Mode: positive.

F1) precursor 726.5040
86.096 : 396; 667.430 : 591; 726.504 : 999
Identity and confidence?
Lipid PC 30:1 (C38H74NO8P, [M+Na]+); chains and positions are not fixed. This scan alone may not settle the call. Confidence 0.91.
Assigned peaks: 726.504 C38H74NNaO8P+ precursor; 667.430 C35H65NaO8P+; 86.096 C5H12N+

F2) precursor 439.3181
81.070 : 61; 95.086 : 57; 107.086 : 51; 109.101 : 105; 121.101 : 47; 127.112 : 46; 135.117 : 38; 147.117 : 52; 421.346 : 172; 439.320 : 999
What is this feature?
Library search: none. No formula scored well. By mass alone: 147.117 C11H15+, 135.117 C10H15+, 127.112 C8H15O+, 121.101 C9H13+, 109.101 C8H13+, 107.086 C8H11+, 95.086 C7H11+, 81.070 C6H9+.

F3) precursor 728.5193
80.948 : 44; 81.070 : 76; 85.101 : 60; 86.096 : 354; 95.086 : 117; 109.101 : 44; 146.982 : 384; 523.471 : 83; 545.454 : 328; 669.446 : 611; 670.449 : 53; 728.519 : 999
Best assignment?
C38H76NNaO8P+; most likely C38H76NO8P as [M+Na]+. No structure assigned. Class: Glycerophospholipids. Confidence 0.73.
Assigned peaks: 728.519 C38H76NNaO8P+ precursor; 669.446 C35H67NaO8P+; 545.454 C33H62NaO4+; 523.471 C33H63O4+; 146.982 C2H5NaO4P+; 109.101 C8H13+; 95.086 C7H11+; 86.096 C5H12N+; 85.101 C6H13+; 81.070 C6H9+

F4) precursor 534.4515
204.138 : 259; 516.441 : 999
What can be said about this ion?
C33H60NO4+; most likely C33H59NO4 as [M+H]+. No structure assigned. This scan alone may not settle the call. Confidence 0.71.
Assigned peaks: 516.441 C33H58NO3+; 204.138 C13H18NO+

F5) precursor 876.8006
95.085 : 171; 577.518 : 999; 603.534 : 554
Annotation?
C55H106NO6+; most likely C55H102O6 as [M+NH4]+. No structure assigned. Class: Glycerolipids. Confidence 1.00.
Assigned peaks: 603.534 C39H71O4+; 577.518 C37H69O4+; 95.085 C7H11+

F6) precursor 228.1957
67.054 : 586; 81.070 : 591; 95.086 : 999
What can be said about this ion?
Ion formula C13H26NO2+; adduct and structure open. Confidence 1.00.
Assigned peaks: 95.086 C7H11+; 81.070 C6H9+; 67.054 C5H7+

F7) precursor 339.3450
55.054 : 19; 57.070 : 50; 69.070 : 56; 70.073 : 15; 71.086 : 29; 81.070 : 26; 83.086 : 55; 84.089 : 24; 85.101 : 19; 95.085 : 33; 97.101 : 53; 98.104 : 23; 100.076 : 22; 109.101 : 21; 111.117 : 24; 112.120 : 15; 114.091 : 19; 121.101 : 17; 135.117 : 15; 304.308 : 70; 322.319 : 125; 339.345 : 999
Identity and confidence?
Ion formula C22H44NO+; adduct and structure open. Class: Fatty Acyls. The selected precursor is its M+1 isotope peak. Confidence 0.98.

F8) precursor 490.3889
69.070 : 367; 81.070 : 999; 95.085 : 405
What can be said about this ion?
Ion formula C30H52NO4+; adduct and structure open. Confidence 0.95.
Assigned peaks: 95.085 C7H11+; 81.070 C6H9+; 69.070 C5H9+

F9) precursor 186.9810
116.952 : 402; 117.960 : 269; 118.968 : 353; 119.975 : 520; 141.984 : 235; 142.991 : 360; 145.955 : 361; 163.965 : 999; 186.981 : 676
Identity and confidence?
Reads as inorganic or metal-containing ion. Confidence 0.80.

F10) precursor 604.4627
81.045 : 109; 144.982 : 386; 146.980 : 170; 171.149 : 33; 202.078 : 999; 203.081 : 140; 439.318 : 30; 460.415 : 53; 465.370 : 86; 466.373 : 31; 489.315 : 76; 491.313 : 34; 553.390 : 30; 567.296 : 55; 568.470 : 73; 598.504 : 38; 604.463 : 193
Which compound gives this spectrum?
Tentative composition C35H64NaO6+. The selected precursor is its M+1 isotope peak.

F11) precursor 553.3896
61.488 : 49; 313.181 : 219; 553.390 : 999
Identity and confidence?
[M+Na]+ of C30H58O5S; probably CCCCCCCCCCCCOC(=O)CCSCCC(=O)OCCCCCCC(O)CCCCC or a near isomer. This ion alone may not settle the call. Confidence 0.81.
Assigned peaks: 553.390 C30H58NaO5S+ precursor; 313.181 C15H30NaO3S+

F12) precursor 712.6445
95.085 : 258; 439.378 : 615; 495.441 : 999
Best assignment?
C43H86NO6+; most likely C43H82O6 as [M+NH4]+. No structure assigned. Class: Glycerolipids. Confidence 0.92.
Assigned peaks: 495.441 C31H59O4+; 439.378 C27H51O4+; 95.085 C7H11+

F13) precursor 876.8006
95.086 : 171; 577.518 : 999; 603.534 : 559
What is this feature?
C55H106NO6+; most likely C55H102O6 as [M+NH4]+. No structure assigned. Class: Glycerolipids. Confidence 1.00.
Assigned peaks: 603.534 C39H71O4+; 577.518 C37H69O4+; 95.086 C7H11+

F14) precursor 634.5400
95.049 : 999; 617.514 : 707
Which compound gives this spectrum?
Tentative composition C39H72NO5+. This ion alone may not settle the call. Confidence 0.71.
Assigned peaks: 617.514 C39H69O5+; 95.049 C6H7O+

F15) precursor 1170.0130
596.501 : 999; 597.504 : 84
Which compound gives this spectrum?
Ion formula C74H134N2NaO6+; adduct and structure open. This ion alone may not settle the call. Much of the strong signal is not assigned to this ion.

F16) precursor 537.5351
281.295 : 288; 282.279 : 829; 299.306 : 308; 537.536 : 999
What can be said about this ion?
[M+H]+ of C34H68N2O2; probably N-[2-(hexadecanoylamino)ethyl]hexadecanamide, CCCCCCCCCCCCCCCC(=O)NCCNC(=O)CCCCCCCCCCCCCCC or a near isomer. Confidence 0.73.
Assigned peaks: 537.536 C34H69N2O2+ precursor; 299.306 C18H39N2O+; 282.279 C18H36NO+; 281.295 C18H37N2+
Candidates for C34H68N2O2 [M+H]+, with the chance of each: N-[2-(hexadecanoylamino)ethyl]hexadecanamide, CCCCCCCCCCCCCCCC(=O)NCCNC(=O)CCCCCCCCCCCCCCC, p=0.73; 2-hexyl-N-[2-(2-hexyldecanoylamino)ethyl]decanamide, CCCCCCCCC(CCCCCC)C(=O)NCCNC(=O)C(CCCCCC)CCCCCCCC, p=0.04; something else, p=0.23

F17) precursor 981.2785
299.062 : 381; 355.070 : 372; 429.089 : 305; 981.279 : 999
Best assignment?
Reads as siloxane background ion. Confidence 0.95.

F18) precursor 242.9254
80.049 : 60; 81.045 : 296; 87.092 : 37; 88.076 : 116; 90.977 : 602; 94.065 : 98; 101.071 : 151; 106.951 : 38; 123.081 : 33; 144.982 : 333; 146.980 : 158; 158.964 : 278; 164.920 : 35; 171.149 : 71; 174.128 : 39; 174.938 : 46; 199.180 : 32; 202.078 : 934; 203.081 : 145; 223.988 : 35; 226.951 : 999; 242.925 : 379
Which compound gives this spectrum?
Reads as salt cluster ion (C3HO4F3Na2K+). This scan alone may not settle the call. Confidence 0.95.
